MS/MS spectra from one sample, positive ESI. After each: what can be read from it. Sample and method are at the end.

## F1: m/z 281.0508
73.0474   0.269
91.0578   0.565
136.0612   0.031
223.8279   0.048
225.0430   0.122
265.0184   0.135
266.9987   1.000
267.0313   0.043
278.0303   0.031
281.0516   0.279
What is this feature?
Likely siloxane background ion. Estimated probability 0.95. RT = 20 s

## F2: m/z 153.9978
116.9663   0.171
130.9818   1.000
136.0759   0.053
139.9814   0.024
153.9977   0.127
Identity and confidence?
Likely inorganic or metal-containing ion. Estimated probability 0.80. RT = 48 s

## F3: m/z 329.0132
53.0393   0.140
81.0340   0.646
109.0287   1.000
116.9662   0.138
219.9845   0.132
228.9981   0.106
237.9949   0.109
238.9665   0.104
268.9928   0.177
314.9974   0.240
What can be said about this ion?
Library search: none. Ranked ion formulas (unconfirmed): C13H8ClF2N2O4+ (score 0.30, explains 72%); C12H14BrN2O4+ (score 0.12, explains 68%). Losses from the precursor: C2H4O2 to 268.9928. Fragments with one fitting formula: 109.0287 C6H5O2+, 81.0340 C5H5O+. RT = 27 s

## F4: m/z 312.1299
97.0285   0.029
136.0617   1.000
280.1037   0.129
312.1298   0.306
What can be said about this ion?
Likely formula C12H17N5O5 ([M+H]+, ion C12H18N5O5+). This scan alone may not settle the call. Estimated probability 0.76. RT = 22 s.
Peak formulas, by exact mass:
  136.0617 C5H6N5+
  280.1037 C11H14N5O4+ loss of CH4O
  312.1298 precursor

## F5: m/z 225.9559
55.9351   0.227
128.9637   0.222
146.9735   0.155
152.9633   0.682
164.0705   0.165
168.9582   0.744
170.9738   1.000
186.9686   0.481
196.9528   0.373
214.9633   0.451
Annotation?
Likely inorganic or metal-containing ion. Estimated probability 0.80. RT = 29 s

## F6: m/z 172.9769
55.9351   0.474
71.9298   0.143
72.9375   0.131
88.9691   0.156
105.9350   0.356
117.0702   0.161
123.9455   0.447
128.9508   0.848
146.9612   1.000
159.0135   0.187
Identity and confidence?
Likely inorganic or metal-containing ion. Estimated probability 0.80. RT = 21 s

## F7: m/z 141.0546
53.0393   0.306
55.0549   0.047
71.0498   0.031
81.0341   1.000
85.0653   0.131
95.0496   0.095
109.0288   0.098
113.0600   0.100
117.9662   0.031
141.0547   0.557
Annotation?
Likely formula C7H8O3 ([M+H]+, ion C7H9O3+). Estimated probability 0.73. RT = 67 s.
Peak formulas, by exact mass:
  53.0393 C4H5+ loss of C3H4O3
  55.0549 C4H7+ loss of C3H2O3
  81.0341 C5H5O+ loss of C2H4O2
  85.0653 C5H9O+ loss of C2O2
  95.0496 C6H7O+ loss of CH2O2
  109.0288 C6H5O2+ loss of CH4O
  113.0600 C6H9O2+ loss of CO
  141.0547 precursor
Ranked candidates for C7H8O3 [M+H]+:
  COCc1ccc(C=O)o1, p=0.15
  4-methoxycyclohex-4-ene-1,2-dione, COC1=CCC(=O)C(=O)C1, p=0.04
  4-methoxycyclohex-4-ene-1,3-dione, COC1=CCC(=O)CC1=O, p=0.03
  something else, p=0.78

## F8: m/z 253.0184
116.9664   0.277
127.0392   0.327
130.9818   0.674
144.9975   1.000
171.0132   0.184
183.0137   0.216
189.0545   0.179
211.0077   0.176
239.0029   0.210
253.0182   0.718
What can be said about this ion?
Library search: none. No confident formula. Losses from the precursor: C2H2O to 211.0077. Fragments with one fitting formula: 127.0392 C6H7O3+. RT = 23 s

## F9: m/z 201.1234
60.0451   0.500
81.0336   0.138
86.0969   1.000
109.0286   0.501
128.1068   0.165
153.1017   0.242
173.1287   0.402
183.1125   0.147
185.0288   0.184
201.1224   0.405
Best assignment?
Likely formula C9H16N2O3 ([M+H]+, ion C9H17N2O3+). Estimated probability 0.86. RT = 29 s.
Peak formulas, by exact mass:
  60.0451 C2H6NO+
  81.0336 C5H5O+
  86.0969 C5H12N+
  109.0286 C6H5O2+ loss of C3H12N2O
  128.1068 C7H14NO+ loss of C2H3NO2
  153.1017 C8H13N2O+ loss of CH4O2
  173.1287 C8H17N2O2+ loss of CO
  183.1125 C9H15N2O2+ loss of H2O
  201.1224 precursor
Ranked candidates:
  CC(C)CC1N=C(O)C(CO)N=C1O as [M+H]+, p=0.30
  Cyclo-(Ile-Ser), CCC(C)C1NC(=O)C(CO)NC1=O as [M+H]+, p=0.14
  Serylleucine, CC(C)CC(NC(=O)C(N)CO)C(=O)O as [M+H-H2O]+, p=0.05
  something else, p=0.51

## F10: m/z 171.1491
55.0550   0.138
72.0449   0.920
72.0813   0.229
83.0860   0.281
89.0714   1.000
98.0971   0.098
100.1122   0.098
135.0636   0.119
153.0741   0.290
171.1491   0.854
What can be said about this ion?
Likely formula C9H18N2O ([M+H]+, ion C9H19N2O+). Estimated probability 0.84. RT = 22 s.
Peak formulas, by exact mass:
  55.0550 C4H7+
  72.0449 C3H6NO+ loss of C6H13N
  72.0813 C4H10N+ loss of C5H9NO
  83.0860 C6H11+ loss of C3H8N2O
  89.0714 C3H9N2O+ loss of C6H10
  98.0971 C6H12N+ loss of C3H7NO
  100.1122 C6H14N+ loss of C3H5NO
  171.1491 precursor
Ranked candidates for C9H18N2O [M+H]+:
  3-Cyclohexyl-1,1-dimethylurea, CN(C)C(=O)NC1CCCCC1, p=0.24
  something else, p=0.76

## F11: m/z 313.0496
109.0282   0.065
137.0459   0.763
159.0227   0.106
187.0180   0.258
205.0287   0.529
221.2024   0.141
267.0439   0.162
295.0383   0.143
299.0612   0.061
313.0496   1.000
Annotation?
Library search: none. No confident formula. Losses from the precursor: H2O to 295.0383, CH2O2 to 267.0439. Fragments with one fitting formula: 109.0282 C6H5O2+. RT = 25 s

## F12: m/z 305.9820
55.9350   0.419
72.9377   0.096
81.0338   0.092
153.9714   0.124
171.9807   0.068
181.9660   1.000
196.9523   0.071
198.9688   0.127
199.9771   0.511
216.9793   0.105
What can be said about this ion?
Likely inorganic or metal-containing ion. Estimated probability 0.80. RT = 28 s

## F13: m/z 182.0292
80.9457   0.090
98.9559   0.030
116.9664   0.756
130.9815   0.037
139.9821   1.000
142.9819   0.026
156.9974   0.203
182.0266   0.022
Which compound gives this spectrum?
Likely inorganic or metal-containing ion. Estimated probability 0.80. RT = 62 s

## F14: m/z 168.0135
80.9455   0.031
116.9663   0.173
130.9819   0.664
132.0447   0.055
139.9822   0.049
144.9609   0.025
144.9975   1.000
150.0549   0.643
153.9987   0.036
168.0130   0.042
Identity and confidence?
Likely inorganic or metal-containing ion. This scan alone may not settle the call. Estimated probability 0.78. RT = 40 s

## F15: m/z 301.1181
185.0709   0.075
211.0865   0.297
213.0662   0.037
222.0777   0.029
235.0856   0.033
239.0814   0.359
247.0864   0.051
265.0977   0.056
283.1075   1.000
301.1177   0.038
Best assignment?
Tentatively 3,4,5-trihydroxy-1-(9H-pyrido[3,4-b]indol-1-yl)pentan-1-one, O=C(CC(O)C(O)CO)c1nccc2c1[nH]c1ccccc12 (C16H16N2O4, [M+H]+). Estimated probability 0.64. RT = 52 s.
Peak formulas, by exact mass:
  185.0709 C11H9N2O+
  211.0865 C13H11N2O+ loss of C3H6O3
  239.0814 C14H11N2O2+ loss of C2H6O2
  247.0864 C16H11N2O+ loss of 3 H2O
  265.0977 C16H13N2O2+ loss of 2 H2O
  283.1075 C16H15N2O3+ loss of H2O
  301.1177 precursor
Ranked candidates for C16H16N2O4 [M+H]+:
  3,4,5-trihydroxy-1-(9H-pyrido[3,4-b]indol-1-yl)pentan-1-one, O=C(CC(O)C(O)CO)c1nccc2c1[nH]c1ccccc12, p=0.64
  3,4,5-trihydroxy-2-(9H-pyrido[3,4-b]indol-1-yl)pentanal, O=CC(c1nccc2c1[nH]c1ccccc12)C(O)C(O)CO, p=0.03
  something else, p=0.33

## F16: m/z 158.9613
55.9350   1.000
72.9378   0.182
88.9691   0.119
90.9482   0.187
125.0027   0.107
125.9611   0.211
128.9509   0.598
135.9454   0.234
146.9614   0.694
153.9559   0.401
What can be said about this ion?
Likely inorganic or metal-containing ion. Estimated probability 0.80. RT = 45 s

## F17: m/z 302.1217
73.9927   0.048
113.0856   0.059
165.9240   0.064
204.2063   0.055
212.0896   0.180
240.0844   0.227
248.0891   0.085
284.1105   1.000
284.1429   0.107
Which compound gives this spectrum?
Tentative composition C16H17N2O4+. The selected precursor is its M+1 isotope peak. RT = 66 s

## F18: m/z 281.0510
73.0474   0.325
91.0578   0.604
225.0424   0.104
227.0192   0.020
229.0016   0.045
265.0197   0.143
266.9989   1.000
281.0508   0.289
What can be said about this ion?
Likely siloxane background ion. Estimated probability 0.95. RT = 73 s

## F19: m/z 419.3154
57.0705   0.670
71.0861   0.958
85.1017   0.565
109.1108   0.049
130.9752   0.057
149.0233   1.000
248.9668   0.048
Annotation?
Likely formula C26H42O4 ([M+H]+, ion C26H43O4+). Class: Benzene and substituted derivatives. Estimated probability 0.98. RT = 57 s.
Peak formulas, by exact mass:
  57.0705 C4H9+
  71.0861 C5H11+
  85.1017 C6H13+
  149.0233 C8H5O3+
Ranked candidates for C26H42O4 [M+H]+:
  Diisononyl phthalate, CC(C)CCCCCCOC(=O)c1ccccc1C(=O)OCCCCCCC(C)C, p=0.30
  Bis(3,5,5-trimethylhexyl) phthalate, CC(CCOC(=O)c1ccccc1C(=O)OCCC(C)CC(C)(C)C)CC(C)(C)C, p=0.05
  bis(2,4-dimethylheptyl) benzene-1,2-dicarboxylate, CCCC(C)CC(C)COC(=O)c1ccccc1C(=O)OCC(C)CC(C)CCC, p=0.03
  something else, p=0.62

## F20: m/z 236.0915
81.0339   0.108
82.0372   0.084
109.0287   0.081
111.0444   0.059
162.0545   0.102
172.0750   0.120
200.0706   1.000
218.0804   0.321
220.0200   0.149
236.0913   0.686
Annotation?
The ion is C12H14NO4+. This scan alone may not settle the call. Estimated probability 0.97. RT = 26 s.
Peak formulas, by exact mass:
  81.0339 C5H5O+
  109.0287 C6H5O2+
  111.0444 C6H7O2+
  162.0545 C9H8NO2+ loss of C3H6O2
  172.0750 C11H10NO+ loss of CH2O2 + H2O
  200.0706 C12H10NO2+ loss of 2 H2O
  236.0913 precursor

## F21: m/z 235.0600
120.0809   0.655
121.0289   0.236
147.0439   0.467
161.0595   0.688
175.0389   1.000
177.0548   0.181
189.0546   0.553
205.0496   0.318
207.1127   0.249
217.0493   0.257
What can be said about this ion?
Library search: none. No confident formula. Losses from the precursor: CH2O to 205.0496, CH2O2 to 189.0546, C2H4O2 to 175.0389, C2H2O3 to 161.0595. RT = 47 s

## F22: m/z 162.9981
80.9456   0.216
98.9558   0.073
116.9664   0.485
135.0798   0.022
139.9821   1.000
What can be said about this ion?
Likely inorganic or metal-containing ion. Estimated probability 0.80. RT = 55 s

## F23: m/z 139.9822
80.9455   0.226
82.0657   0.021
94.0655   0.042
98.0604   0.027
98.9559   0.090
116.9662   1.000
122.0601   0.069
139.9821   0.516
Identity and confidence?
Likely inorganic or metal-containing ion. Estimated probability 0.80. RT = 53 s

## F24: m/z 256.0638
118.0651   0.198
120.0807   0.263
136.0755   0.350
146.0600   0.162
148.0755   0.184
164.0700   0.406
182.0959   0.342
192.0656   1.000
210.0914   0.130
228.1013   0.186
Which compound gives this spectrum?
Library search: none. No confident formula. Fragments with one fitting formula: 148.0755 C9H10NO+, 146.0600 C9H8NO+, 136.0755 C8H10NO+, 120.0807 C8H10N+, 118.0651 C8H8N+. RT = 27 s

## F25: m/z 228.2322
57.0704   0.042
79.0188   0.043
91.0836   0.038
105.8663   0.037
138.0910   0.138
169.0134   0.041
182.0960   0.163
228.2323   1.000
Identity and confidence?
Tentative composition C14H30NO+. This scan alone may not settle the call. RT = 57 s

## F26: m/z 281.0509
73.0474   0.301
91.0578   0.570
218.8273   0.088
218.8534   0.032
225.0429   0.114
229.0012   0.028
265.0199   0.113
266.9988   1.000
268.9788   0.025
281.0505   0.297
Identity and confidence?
Likely siloxane background ion. Estimated probability 0.95. RT = 46 s

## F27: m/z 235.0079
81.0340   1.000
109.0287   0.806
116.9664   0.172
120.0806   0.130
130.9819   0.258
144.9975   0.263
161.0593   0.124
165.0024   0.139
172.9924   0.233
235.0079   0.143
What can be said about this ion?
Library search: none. Ranked ion formulas (unconfirmed): C7H7O9+ (score 0.10, explains 28%). Fragments with one fitting formula: 109.0287 C6H5O2+, 81.0340 C5H5O+. RT = 27 s

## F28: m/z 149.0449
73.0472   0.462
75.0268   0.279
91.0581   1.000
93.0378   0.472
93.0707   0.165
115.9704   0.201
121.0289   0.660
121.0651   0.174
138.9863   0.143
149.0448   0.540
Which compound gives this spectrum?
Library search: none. No confident formula. RT = 52 s

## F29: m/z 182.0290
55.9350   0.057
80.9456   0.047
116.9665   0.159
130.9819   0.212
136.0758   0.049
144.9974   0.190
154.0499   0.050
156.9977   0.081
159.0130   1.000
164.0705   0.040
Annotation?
Likely inorganic or metal-containing ion. This scan alone may not settle the call. Estimated probability 0.78. RT = 20 s

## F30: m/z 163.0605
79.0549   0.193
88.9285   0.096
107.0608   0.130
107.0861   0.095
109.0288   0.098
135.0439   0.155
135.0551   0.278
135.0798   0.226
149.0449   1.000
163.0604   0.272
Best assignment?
Likely siloxane background ion. Estimated probability 0.95. RT = 21 s

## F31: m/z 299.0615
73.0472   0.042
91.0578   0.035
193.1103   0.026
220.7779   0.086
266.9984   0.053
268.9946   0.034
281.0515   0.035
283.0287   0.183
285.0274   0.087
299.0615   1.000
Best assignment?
Likely metal adduct ion. Estimated probability 0.52. RT = 73 s

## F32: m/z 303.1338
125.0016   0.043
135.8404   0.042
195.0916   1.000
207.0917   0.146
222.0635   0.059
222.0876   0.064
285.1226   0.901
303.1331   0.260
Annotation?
Tentatively Aspergillspin B, OCC(O)C(O)CC(O)c1nccc2c1[nH]c1ccccc12 (C16H18N2O4, [M+H]+). Estimated probability 0.54. RT = 57 s.
Peak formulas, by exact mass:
  195.0916 C13H11N2+
  207.0917 C14H11N2+ loss of C2H8O4
  303.1331 precursor
Ranked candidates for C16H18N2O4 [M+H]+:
  Aspergillspin B, OCC(O)C(O)CC(O)c1nccc2c1[nH]c1ccccc12, p=0.54
  something else, p=0.46

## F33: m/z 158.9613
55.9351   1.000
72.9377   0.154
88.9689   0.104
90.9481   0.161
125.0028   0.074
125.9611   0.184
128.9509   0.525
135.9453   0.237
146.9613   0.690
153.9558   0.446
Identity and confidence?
Likely inorganic or metal-containing ion. Estimated probability 0.80. RT = 87 s

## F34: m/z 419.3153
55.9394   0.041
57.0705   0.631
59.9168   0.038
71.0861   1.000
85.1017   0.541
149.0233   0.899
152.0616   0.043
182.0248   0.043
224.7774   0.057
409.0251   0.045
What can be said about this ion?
Likely formula C26H42O4 ([M+H]+, ion C26H43O4+). Estimated probability 0.97. RT = 19 s.
Peak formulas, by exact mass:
  57.0705 C4H9+
  71.0861 C5H11+
  85.1017 C6H13+
  149.0233 C8H5O3+
Ranked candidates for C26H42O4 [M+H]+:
  Diisononyl phthalate, CC(C)CCCCCCOC(=O)c1ccccc1C(=O)OCCCCCCC(C)C, p=0.30
  Bis(3,5,5-trimethylhexyl) phthalate, CC(CCOC(=O)c1ccccc1C(=O)OCCC(C)CC(C)(C)C)CC(C)(C)C, p=0.05
  bis(2,4-dimethylheptyl) benzene-1,2-dicarboxylate, CCCC(C)CC(C)COC(=O)c1ccccc1C(=O)OCC(C)CC(C)CCC, p=0.03
  something else, p=0.62

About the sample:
The study covers: Botrytis cinerea, Bacillus subtilis
MS platform: Q Exactive HF
Method: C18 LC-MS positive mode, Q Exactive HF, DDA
Dataset: Botrytis-Bacillus - Interaction
MassIVE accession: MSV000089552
